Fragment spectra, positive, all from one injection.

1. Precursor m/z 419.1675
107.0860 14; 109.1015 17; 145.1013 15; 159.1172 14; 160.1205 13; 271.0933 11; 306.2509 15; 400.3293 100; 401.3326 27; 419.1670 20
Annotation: Ion formula probably C20H28NaO8+. This ion alone may not settle the call. Retention 1.2 min.

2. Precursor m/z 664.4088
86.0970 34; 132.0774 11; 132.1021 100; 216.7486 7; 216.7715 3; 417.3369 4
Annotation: Tentative formulas, best first: C35H59N3O7P+ (73% of fragment height). By mass alone: 132.1021 C6H14NO2+, 86.0970 C5H12N+. Retention 1.2 min.

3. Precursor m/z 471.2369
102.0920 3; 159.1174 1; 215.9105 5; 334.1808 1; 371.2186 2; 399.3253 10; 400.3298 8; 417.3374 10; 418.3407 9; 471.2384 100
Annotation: By mass alone: 159.1174 C12H15+, 102.0920 C5H12NO+. Retention 1.2 min.

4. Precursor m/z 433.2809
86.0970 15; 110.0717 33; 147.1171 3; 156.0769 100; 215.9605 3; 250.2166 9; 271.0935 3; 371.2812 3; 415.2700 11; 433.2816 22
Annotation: Ion formula probably C23H37N4O4+. Confidence 0.60. Retention 1.2 min.
Peak formulas, by exact mass: m/z 86.0970 C5H12N+; m/z 110.0717 C5H8N3+; m/z 156.0769 C6H10N3O2+; m/z 433.2816 C23H37N4O4+ (precursor)

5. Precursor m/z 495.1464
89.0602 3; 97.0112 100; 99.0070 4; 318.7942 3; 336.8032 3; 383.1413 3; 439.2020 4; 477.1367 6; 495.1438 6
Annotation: Tentative formulas, best first: C26H24N4NaO3S+ (70% of fragment height). Retention 0.6 min.

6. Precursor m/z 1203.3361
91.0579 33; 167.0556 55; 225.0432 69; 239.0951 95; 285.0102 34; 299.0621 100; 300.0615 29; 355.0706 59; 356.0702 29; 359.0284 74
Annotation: Unknown. Retention 0.1 min.

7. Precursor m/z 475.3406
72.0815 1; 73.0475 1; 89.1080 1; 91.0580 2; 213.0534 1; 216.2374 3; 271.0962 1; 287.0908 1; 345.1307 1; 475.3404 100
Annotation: Ion formula probably C27H48NaO5+. This ion alone may not settle the call. Retention 1.5 min.

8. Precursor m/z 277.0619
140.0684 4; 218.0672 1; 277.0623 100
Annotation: The ion is C8H18KN2O4S+. This ion alone may not settle the call. Retention 1.2 min.

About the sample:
Sample origin: Danio rerio
Mass spectrometer: Thermo Q Exactive HF-X Orbitrap
Method: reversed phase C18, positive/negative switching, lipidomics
Genotype: tango2 mutant
Material: muscle
Time: 4 weeks
Run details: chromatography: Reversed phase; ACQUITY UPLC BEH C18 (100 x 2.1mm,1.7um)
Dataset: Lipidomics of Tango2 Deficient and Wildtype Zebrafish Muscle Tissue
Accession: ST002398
